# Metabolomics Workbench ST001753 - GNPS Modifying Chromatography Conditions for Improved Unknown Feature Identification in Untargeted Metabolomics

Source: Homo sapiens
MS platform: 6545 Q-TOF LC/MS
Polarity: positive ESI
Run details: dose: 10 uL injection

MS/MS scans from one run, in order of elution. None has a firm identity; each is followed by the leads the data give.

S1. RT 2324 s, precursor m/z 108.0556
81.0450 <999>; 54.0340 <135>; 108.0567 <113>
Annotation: Likely formula C5H5N3 ([M+H]+, ion C5H6N3+). Confidence 0.76.
Assigned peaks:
54.0340 = C3H4N+ (loss of C2H2N2)
81.0450 = C4H5N2+ (loss of HCN)
108.0567 = precursor

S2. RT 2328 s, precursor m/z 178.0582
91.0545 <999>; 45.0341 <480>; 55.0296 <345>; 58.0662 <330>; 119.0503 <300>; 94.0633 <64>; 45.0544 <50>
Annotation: Composition C6H9N3NaO2+; not identified further. Another ion of the same compound would help confirm this.

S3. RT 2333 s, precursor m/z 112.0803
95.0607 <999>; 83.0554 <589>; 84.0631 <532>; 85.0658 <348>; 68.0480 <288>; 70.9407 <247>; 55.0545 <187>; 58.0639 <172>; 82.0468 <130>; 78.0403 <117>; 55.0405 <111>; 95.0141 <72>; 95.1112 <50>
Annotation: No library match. No confident formula.
